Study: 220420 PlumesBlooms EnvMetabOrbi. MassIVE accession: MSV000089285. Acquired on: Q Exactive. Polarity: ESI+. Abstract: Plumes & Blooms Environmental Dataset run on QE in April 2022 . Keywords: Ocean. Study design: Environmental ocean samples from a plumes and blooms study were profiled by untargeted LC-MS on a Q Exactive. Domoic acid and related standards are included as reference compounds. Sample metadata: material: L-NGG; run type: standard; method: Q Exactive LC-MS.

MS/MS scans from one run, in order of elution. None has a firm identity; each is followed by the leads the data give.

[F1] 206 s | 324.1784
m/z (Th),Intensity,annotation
81.070,9,C6H9+
95.085,4,
152.032,23,C5H7NNaO3+
164.032,6,C6H7NNaO3+
170.043,10,C5H9NNaO4+
288.157,15,
306.168,100,C15H25NNaO4+ (loss of H2O)
307.154,3,
314.091,3,
324.179,8,C15H27NNaO5+ precursor
Call: Ion formula probably C15H27NNaO5+. (p = 0.60)

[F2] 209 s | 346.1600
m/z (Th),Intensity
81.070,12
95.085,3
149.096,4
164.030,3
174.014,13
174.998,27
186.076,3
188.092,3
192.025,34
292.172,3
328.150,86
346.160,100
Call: Precursor loses H2O to 328.150. Small ions: 81.070 C6H9+. Ranked ion formulas (unconfirmed): C16H29NO3PS+ (score 0.09, explains 87%). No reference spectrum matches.

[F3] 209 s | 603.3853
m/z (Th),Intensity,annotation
81.070,44,C6H9+
84.045,8,C4H6NO+
95.086,17,C7H11+
102.055,6,C4H8NO2+
130.050,16,
137.133,34,C10H17+
148.061,100,C5H10NO4+
284.186,19,C15H26NO4+
302.197,63,C15H28NO5+
Call: Ion C30H55N2O10+, likely [2M+H]+ of C15H27NO5; structure open. Another ion of the same compound would help confirm this. (p = 0.87)

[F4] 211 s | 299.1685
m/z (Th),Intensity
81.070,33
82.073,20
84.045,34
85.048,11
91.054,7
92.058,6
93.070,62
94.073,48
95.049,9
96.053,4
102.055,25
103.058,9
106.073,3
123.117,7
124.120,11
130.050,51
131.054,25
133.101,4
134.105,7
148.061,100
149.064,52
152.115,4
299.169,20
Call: Ion C15H24NO5+, likely [M+H]+ of C15H23NO5; structure open. What was isolated is the M+1 isotope of that ion. (p = 0.74)

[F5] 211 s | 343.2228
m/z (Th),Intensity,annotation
81.070,3,
84.045,13,C4H6NO+
93.070,15,C7H9+
105.070,5,C8H9+
107.086,6,C8H11+
109.065,17,C7H9O+
109.101,9,C8H13+
114.055,24,C5H8NO2+
123.117,7,C9H15+
130.050,32,
133.101,100,C10H13+
142.050,46,
151.112,81,C10H15O+
165.091,4,
168.102,7,C9H14NO2+
174.998,5,
178.086,9,C10H12NO2+
184.097,9,C9H14NO3+
210.113,26,C11H16NO3+
224.092,17,
262.144,8,C15H20NO3+ (loss of C2H11NO2)
276.123,4,
280.155,61,C15H22NO4+ (loss of C2H9NO)
298.165,18,C15H24NO5+ (loss of C2H7N)
314.094,3,
325.122,11,
Call: Ion formula probably C17H31N2O5+. (p = 0.77)

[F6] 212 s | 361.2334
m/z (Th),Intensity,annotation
84.045,5,C4H6NO+
109.065,5,C7H9O+
114.055,5,C5H8NO2+
130.050,11,
133.101,7,C10H13+
142.050,23,
151.112,73,C10H15O+
182.081,7,C9H12NO3+
198.112,5,C10H16NO3+
210.113,22,
226.108,15,
240.123,16,
262.143,4,
280.155,100,C15H22NO4+ (loss of C2H11NO2)
298.131,3,
298.166,54,C15H24NO5+ (loss of C2H9NO)
316.176,15,C15H26NO6+ (loss of C2H7N)
Call: Ion formula probably C17H33N2O6+. (p = 0.51)

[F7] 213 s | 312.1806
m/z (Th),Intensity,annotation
81.070,8,C6H9+
84.045,22,C4H6NO+
91.054,4,C7H7+
93.070,16,C7H9+
95.049,4,
105.070,14,C8H9+
107.086,7,C8H11+
109.065,33,C7H9O+
109.101,9,C8H13+
114.055,34,C5H8NO2+
123.080,3,
123.117,5,C9H15+
126.055,4,
130.050,18,
133.101,100,C10H13+
142.050,45,
151.112,44,C10H15O+
152.071,4,C8H10NO2+
165.128,22,C11H17O+
172.061,6,C7H10NO4+
178.086,25,C10H12NO2+
198.076,3,
224.092,30,C11H14NO4+ (loss of C5H12O)
234.149,3,
262.144,5,C15H20NO3+ (loss of CH6O2)
280.154,5,C15H22NO4+ (loss of CH4O)
312.181,28,C16H26NO5+ precursor
Call: Ion C16H26NO5+, likely [M+H]+ of C16H25NO5; structure open. (p = 0.79)

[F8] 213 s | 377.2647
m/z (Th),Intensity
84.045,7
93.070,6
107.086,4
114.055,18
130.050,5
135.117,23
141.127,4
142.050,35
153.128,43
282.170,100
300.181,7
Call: Small ions: 153.128 C10H17O+, 135.117 C10H15+, 114.055 C5H8NO2+, 93.070 C7H9+, 84.045 C4H6NO+. No confident formula. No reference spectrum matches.

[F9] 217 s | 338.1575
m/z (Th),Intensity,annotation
93.070,6,C7H9+
135.117,4,C10H15+
152.032,15,C5H7NNaO3+
164.032,7,C6H7NNaO3+
170.043,5,C5H9NNaO4+
286.142,32,
288.121,100,
306.132,29,C14H21NNaO5+ (loss of CH4O)
320.147,9,C15H23NNaO5+ (loss of H2O)
338.158,16,C15H25NNaO6+ precursor
Call: Ion C15H25NNaO6+, likely [M+Na]+ of C15H25NO6; structure open. Likely class: Carboxylic acids and derivatives. Another ion of the same compound would help confirm this. (p = 0.75)

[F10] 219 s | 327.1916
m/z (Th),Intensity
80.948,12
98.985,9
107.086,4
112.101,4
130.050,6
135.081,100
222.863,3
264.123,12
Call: Small ions: 135.081 C9H11O+. Ranked ion formulas (unconfirmed): C16H27N2O5+ (score 0.47, explains 64%). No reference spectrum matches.

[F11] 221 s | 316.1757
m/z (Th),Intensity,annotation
79.055,7,C6H7+
81.070,18,C6H9+
84.045,42,C4H6NO+
91.054,10,C7H7+
93.070,32,C7H9+
95.049,6,C6H7O+
95.086,8,C7H11+
97.065,8,C6H9O+
102.055,12,C4H8NO2+
107.086,21,C8H11+
109.065,10,C7H9O+
109.102,18,C8H13+
114.055,51,C5H8NO2+
126.055,7,C6H8NO2+
130.050,39,
133.101,10,C10H13+
135.117,11,C10H15+
142.050,59,
148.061,46,C5H10NO4+
151.112,79,C10H15O+
160.061,100,C6H10NO4+
190.071,7,C7H12NO5+
210.113,31,C11H16NO3+
226.108,6,C11H16NO4+ (loss of C4H10O2)
280.155,61,C15H22NO4+ (loss of 2 H2O)
282.171,8,
298.165,15,C15H24NO5+ (loss of H2O)
316.177,25,C15H26NO6+ precursor
Call: Ion C15H26NO6+, likely [M+H]+ of C15H25NO6; structure open. Likely class: Carboxylic acids and derivatives. (p = 0.81)

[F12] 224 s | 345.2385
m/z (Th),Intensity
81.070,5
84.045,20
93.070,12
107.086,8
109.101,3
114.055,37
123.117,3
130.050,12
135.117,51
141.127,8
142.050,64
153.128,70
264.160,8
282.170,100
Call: Small ions: 153.128 C10H17O+, 141.127 C9H17O+, 135.117 C10H15+, 114.055 C5H8NO2+, 107.086 C8H11+, 93.070 C7H9+, 84.045 C4H6NO+, 81.070 C6H9+. No confident formula. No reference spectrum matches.

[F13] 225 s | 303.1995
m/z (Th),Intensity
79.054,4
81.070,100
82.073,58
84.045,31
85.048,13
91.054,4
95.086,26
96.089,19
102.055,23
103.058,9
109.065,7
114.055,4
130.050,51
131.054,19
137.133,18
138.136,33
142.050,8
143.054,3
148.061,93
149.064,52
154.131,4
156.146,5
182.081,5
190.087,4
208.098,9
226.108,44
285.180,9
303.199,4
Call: Small ions: 137.133 C10H17+, 102.055 C4H8NO2+, 95.086 C7H11+, 84.045 C4H6NO+, 81.070 C6H9+. No confident formula. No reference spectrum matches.

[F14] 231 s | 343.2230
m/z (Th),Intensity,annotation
80.948,7,
81.070,4,C6H9+
83.049,7,C5H7O+
84.045,19,C4H6NO+
93.070,15,C7H9+
105.070,4,
107.085,4,
109.065,6,C7H9O+
109.101,4,C8H13+
114.055,23,C5H8NO2+
123.117,4,C9H15+
130.050,15,
133.101,100,C10H13+
137.133,25,C10H17+
142.050,44,
148.061,8,C5H10NO4+
149.096,14,C10H13O+
151.112,17,C10H15O+
166.086,8,C9H12NO2+
198.113,22,C10H16NO3+
206.154,9,C13H20NO+
210.113,4,
224.093,4,
234.149,26,C14H20NO2+
262.144,43,C15H20NO3+ (loss of C2H11NO2)
280.154,26,
314.021,3,
314.061,5,
Call: Ion formula probably C17H31N2O5+. (p = 0.77)

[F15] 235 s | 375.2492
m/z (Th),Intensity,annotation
84.045,13,C4H6NO+
93.070,5,C7H9+
109.065,18,C7H9O+
128.071,19,C6H10NO2+
133.101,23,C10H13+
144.066,94,C6H10NO3+
151.112,40,C10H15O+
152.071,8,C8H10NO2+
156.066,19,C7H10NO3+
178.086,25,C10H12NO2+
212.092,37,
230.103,100,C10H16NO5+
238.108,40,
276.160,4,
294.170,23,C16H24NO4+ (loss of C2H11NO2)
Call: Ion formula probably C18H35N2O6+. (p = 0.54)

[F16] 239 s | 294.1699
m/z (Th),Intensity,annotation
84.045,31,C4H6NO+
91.054,3,
95.049,68,C6H7O+
109.065,5,C7H9O+
114.055,33,C5H8NO2+
119.086,26,C9H11+
123.081,6,C8H11O+
126.055,3,
128.071,3,
129.070,3,
130.050,20,
142.050,35,
147.081,100,C10H11O+
151.112,3,
163.076,20,C10H11O2+
165.091,56,C10H13O2+
166.086,5,C9H12NO2+
172.061,4,
178.086,4,
198.076,3,
212.092,10,C10H14NO4+ (loss of C6H10)
276.123,69,
Call: Ion formula probably C16H24NO4+. (p = 0.81)

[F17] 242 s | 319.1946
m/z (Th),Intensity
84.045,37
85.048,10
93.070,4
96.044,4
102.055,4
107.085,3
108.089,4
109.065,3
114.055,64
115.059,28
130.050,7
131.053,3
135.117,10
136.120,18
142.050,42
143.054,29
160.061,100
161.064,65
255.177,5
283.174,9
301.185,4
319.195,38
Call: Ion C15H28NO6+, likely [M+H]+ of C15H27NO6; structure open. What was isolated is the M+1 isotope of that ion. (p = 0.91)

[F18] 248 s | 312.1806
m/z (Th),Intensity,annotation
79.054,4,C6H7+
81.070,36,C6H9+
84.045,37,C4H6NO+
91.054,8,C7H7+
93.070,74,C7H9+
95.049,11,C6H7O+
95.086,5,C7H11+
105.070,6,C8H9+
107.086,5,C8H11+
109.065,3,
114.055,6,C5H8NO2+
116.071,49,C5H10NO2+
119.086,3,
123.081,6,C8H11O+
123.117,12,C9H15+
130.050,48,
133.101,7,C10H13+
145.050,9,C6H9O4+
147.080,5,C10H11O+
148.060,5,C5H10NO4+
151.112,4,C10H15O+
160.061,3,
162.076,100,C6H12NO4+
202.123,10,C13H16NO+
248.128,7,C14H18NO3+ (loss of C2H8O2)
276.123,3,
294.134,4,
312.180,16,C16H26NO5+ precursor
Call: The ion is C16H26NO5+. This scan alone may not settle the call. (p = 0.93)

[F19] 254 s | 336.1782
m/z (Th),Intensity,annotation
80.948,4,
93.070,19,C7H9+
107.086,7,C8H11+
135.117,13,C10H15+
152.032,44,C5H7NNaO3+
164.032,25,C6H7NNaO3+
170.042,11,C5H9NNaO4+
286.142,100,
304.153,15,C15H23NNaO4+ (loss of CH4O)
336.178,22,C16H27NNaO5+ precursor
Call: Ion C16H27NNaO5+, likely [M+Na]+ of C16H27NO5; structure open. Another ion of the same compound would help confirm this. (p = 0.85)
